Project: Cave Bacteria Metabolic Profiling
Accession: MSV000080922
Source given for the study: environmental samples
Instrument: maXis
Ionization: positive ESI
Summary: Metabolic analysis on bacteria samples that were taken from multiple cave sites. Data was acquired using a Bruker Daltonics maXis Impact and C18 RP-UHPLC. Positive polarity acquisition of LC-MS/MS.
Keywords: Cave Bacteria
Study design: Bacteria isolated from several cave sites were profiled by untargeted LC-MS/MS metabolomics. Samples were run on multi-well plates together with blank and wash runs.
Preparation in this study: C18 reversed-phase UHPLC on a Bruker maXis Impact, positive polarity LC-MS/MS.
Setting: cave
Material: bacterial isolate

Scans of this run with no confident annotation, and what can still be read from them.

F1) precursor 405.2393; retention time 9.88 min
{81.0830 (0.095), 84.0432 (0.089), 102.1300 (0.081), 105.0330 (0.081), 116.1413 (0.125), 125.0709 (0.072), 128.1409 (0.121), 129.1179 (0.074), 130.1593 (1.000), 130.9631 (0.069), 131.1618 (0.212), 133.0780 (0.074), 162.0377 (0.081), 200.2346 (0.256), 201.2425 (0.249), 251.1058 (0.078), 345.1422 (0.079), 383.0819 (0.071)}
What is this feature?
Low-mass fragments fit 130.1593 C8H20N+. No formula scored well. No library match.

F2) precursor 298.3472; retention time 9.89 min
{102.1281 (0.035) = C6H16N+ (C14H28 lost), 130.1579 (0.099) = C8H20N+ (C12H24 lost), 131.1620 (0.023), 184.2094 (0.039), 185.2103 (0.022), 186.1421 (0.016), 186.2221 (0.732) = C12H28N+ (C8H16 lost), 187.2274 (0.073), 200.2387 (0.017), 201.2445 (0.015), 205.1913 (0.016), 214.2509 (0.048) = C14H32N+ (C6H12 lost), 215.2538 (0.020), 254.2850 (0.019), 298.3472 (1.000) = precursor}
Annotation?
The ion is C20H44N+. A better scan would help confirm this.

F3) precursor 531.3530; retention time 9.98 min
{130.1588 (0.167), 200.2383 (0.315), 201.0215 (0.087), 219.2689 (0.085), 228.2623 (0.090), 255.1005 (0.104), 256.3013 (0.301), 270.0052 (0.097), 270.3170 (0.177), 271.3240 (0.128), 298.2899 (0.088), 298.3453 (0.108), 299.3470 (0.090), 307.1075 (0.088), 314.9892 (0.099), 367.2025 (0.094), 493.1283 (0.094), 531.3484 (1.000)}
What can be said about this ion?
Low-mass fragments fit 130.1588 C8H20N+. No formula scored well. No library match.

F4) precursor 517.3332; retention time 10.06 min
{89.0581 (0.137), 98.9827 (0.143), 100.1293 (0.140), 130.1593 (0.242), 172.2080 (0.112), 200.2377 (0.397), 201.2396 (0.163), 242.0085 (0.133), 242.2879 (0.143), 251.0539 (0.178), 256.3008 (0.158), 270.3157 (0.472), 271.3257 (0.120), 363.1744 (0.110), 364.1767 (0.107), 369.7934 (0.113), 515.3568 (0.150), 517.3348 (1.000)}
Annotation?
Low-mass fragments fit 172.2080 C11H26N+, 130.1593 C8H20N+, 89.0581 C4H9O2+. Commonly read as 89.0581 (polyethylene glycol unit), though other structures fit. No formula scored well. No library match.

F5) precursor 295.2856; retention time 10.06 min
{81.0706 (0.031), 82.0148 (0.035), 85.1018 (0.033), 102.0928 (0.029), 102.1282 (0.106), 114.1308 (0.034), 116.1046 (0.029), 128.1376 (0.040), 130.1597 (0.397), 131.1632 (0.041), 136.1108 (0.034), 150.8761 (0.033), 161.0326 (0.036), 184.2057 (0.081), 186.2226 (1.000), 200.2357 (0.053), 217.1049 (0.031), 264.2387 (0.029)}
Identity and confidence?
Low-mass fragments fit 130.1597 C8H20N+, 102.1282 C6H16N+. Formula candidates: C17H35N4+ (61% of fragment height). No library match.

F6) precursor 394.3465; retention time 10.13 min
{116.1420 (0.007) = C7H18N+, 130.1603 (0.008) = C8H20N+, 134.0972 (0.157) = C9H12N+, 135.0988 (0.011), 200.2403 (0.013), 201.2420 (0.007), 251.1641 (0.012), 322.2531 (0.119) = C23H32N+ (C5H12 lost), 323.2582 (0.064), 324.2638 (0.019), 394.3471 (1.000) = precursor}
Annotation?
[M+H]+ of C28H43N; best candidate, uncertain: DODPA, CC(C)(C)CC(C)(C)c1ccc(Nc2ccc(C(C)(C)CC(C)(C)C)cc2)cc1. Class: Benzene and substituted derivatives.
Ranked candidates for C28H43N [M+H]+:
DODPA, CC(C)(C)CC(C)(C)c1ccc(Nc2ccc(C(C)(C)CC(C)(C)C)cc2)cc1: 0.70
CCCCCC(C)(C)c1ccc(Nc2ccc(C(C)(C)CCCCC)cc2)cc1: 0.12
CCC(C)(C)C(C)(C)c1ccc(Nc2ccc(C(C)(C)C(C)(C)CC)cc2)cc1: 0.04
none of these: 0.14

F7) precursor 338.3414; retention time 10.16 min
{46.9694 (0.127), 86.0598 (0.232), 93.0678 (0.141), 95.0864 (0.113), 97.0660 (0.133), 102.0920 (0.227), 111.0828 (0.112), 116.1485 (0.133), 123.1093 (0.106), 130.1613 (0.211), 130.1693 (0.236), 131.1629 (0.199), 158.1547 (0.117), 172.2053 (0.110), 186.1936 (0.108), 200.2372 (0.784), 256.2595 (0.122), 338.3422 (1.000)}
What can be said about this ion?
Low-mass fragments fit 172.2053 C11H26N+, 95.0864 C7H11+, 86.0598 C4H8NO+. No formula scored well. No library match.

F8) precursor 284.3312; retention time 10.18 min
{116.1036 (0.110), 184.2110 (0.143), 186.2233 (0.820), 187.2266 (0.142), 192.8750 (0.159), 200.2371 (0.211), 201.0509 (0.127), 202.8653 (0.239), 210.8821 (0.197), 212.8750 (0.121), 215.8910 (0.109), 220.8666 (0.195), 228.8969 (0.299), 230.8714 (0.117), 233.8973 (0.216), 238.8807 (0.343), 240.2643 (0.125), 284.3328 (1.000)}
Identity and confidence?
Ion formula probably C19H42N+. Much of the strong signal is not assigned to this ion.

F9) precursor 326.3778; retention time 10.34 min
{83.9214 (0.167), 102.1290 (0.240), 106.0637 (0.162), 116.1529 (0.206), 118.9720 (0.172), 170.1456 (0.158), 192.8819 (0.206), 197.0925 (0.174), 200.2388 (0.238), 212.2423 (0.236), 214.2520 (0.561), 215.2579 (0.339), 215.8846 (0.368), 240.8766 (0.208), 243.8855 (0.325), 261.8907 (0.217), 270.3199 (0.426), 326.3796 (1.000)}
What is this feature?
Ion formula probably C22H48N+. Much of the strong signal is not assigned to this ion.

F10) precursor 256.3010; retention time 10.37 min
{93.0141 (0.020), 102.1295 (0.026) = C6H16N+ (C11H22 lost), 116.1450 (0.030) = C7H18N+ (C10H20 lost), 116.9790 (0.018), 120.9639 (0.018), 143.9809 (0.031), 144.1749 (0.257) = C9H22N+ (C8H16 lost), 145.1797 (0.043), 158.1855 (0.027), 172.1031 (0.020), 172.2047 (0.017) = C11H26N+ (C6H12 lost), 186.2225 (0.066) = C12H28N+ (C5H10 lost), 187.2315 (0.019), 200.2349 (0.055), 209.0905 (0.020), 210.7812 (0.018), 248.9752 (0.019), 256.3004 (1.000) = precursor}
Best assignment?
Ion formula probably C17H38N+. Class: Organonitrogen compounds.

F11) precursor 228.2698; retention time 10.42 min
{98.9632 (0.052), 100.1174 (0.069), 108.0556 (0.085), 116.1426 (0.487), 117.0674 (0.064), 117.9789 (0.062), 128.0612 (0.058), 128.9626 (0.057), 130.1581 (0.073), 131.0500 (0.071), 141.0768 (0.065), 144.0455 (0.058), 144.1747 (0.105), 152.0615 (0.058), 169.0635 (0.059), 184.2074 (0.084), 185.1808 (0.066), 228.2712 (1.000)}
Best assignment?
Ion formula probably C15H34N+.

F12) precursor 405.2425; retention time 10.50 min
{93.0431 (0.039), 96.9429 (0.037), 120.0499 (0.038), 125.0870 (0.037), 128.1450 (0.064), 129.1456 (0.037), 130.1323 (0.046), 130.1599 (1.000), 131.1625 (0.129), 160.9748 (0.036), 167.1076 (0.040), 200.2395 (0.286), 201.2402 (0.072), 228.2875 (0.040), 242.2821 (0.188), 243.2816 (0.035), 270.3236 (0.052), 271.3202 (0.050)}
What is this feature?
Low-mass fragments fit 130.1599 C8H20N+, 128.1450 C8H18N+. Formula candidates: C19H37N2O5S+ (53% of fragment height). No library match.

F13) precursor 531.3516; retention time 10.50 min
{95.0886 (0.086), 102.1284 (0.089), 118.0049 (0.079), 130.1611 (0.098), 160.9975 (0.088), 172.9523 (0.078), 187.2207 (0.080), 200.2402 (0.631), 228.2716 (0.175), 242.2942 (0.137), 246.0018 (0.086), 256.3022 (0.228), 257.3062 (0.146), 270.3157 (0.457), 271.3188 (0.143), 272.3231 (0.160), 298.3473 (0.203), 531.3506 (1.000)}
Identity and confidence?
Low-mass fragments fit 102.1284 C6H16N+. No formula scored well. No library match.

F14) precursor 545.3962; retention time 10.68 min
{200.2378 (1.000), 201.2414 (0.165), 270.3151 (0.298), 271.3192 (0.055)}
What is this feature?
Formula candidates: C32H53N2O5+ (63% of fragment height). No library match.

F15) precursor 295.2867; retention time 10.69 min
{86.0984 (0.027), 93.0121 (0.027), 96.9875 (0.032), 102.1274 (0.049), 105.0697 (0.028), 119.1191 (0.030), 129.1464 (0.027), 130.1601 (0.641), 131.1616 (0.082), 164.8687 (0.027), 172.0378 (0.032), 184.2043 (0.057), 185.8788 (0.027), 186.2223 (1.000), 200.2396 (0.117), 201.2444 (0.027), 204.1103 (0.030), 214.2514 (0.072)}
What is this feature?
Low-mass fragments fit 130.1601 C8H20N+. Formula candidates: C17H35N4+ (63% of fragment height). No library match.

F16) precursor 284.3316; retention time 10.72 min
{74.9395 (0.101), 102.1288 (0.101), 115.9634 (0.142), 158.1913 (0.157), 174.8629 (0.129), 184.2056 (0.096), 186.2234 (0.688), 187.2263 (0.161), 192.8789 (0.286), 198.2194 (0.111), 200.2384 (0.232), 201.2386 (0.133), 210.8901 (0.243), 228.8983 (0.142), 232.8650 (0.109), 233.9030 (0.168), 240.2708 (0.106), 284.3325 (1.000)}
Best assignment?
Ion formula probably C19H42N+.

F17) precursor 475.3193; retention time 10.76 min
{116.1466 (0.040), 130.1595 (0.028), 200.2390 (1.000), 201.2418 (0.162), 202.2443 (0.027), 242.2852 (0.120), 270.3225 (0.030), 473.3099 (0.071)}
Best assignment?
Formula candidates: C24H47N2O5S+ (61% of fragment height). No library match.

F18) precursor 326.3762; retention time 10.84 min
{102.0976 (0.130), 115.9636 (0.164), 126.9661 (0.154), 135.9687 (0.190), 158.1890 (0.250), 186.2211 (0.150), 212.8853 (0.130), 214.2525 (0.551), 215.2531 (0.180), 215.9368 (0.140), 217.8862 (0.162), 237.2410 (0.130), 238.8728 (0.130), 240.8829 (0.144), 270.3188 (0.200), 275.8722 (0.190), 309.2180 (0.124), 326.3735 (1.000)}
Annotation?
Low-mass fragments fit 158.1890 C10H24N+. Formula candidates: C22H48N+ (25% of fragment height). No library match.

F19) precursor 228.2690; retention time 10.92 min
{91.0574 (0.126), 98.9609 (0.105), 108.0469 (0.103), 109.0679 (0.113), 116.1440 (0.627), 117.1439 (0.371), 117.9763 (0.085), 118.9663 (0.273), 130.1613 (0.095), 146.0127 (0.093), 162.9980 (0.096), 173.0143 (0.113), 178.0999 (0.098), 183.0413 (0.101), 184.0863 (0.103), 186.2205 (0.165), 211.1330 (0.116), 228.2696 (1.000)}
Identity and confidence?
Ion formula probably C15H34N+.

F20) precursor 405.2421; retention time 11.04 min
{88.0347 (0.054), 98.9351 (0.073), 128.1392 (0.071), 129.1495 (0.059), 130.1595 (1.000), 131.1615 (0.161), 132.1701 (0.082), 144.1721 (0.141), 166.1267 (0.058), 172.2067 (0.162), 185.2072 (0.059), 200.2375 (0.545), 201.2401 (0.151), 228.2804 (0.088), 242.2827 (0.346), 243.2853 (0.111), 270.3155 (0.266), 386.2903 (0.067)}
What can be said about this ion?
Low-mass fragments fit 172.2067 C11H26N+, 130.1595 C8H20N+. No formula scored well. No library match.

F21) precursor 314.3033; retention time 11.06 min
{98.8577 (0.096), 102.1276 (0.086) = C6H16N+, 118.0601 (0.098), 128.1412 (0.139), 130.1577 (0.221) = C8H20N+ (C11H20O2 lost), 131.1628 (0.104), 166.9085 (0.114), 184.2087 (0.311), 198.2186 (0.123), 200.2406 (0.088), 256.3003 (0.139) = C17H38N+ (C2H2O2 lost), 268.2230 (0.100), 268.3006 (1.000) = C18H38N+ (CH2O2 lost), 269.3020 (0.157), 270.3040 (0.091), 312.2765 (0.091), 312.3578 (0.177), 314.3038 (0.414) = precursor}
What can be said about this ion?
Ion formula probably C19H40NO2+. A better scan would help confirm this.

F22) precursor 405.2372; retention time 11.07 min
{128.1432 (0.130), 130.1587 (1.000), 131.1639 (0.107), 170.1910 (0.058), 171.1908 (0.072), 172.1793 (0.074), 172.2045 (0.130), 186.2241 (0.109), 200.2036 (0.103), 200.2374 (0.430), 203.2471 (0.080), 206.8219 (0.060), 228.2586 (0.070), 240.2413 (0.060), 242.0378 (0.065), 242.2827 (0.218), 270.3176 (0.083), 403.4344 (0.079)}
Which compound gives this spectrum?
Low-mass fragments fit 172.2045 C11H26N+, 172.1793 C9H22N3+, 170.1910 C11H24N+, 130.1587 C8H20N+, 128.1432 C8H18N+. No formula scored well. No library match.

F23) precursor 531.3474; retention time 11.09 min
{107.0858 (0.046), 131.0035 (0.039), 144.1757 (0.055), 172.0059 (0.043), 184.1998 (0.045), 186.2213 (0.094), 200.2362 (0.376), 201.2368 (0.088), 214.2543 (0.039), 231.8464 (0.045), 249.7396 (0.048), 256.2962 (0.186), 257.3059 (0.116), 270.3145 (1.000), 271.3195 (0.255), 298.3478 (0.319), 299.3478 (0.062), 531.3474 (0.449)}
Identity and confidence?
Low-mass fragments fit 144.1757 C9H22N+. Formula candidates: C27H51N2O6S+ (60% of fragment height). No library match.

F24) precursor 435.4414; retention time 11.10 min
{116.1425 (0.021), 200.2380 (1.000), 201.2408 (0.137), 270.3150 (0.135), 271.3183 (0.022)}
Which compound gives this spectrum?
Formula candidates: C27H55N4+ (74% of fragment height). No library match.

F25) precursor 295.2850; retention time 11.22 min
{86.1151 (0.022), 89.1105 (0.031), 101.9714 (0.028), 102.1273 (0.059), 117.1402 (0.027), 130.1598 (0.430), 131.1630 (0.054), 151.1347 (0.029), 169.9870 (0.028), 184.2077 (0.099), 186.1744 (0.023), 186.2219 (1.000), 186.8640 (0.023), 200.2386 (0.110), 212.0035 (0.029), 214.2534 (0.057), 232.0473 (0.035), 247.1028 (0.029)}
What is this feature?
Low-mass fragments fit 130.1598 C8H20N+, 102.1273 C6H16N+. Formula candidates: C17H35N4+ (61% of fragment height). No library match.
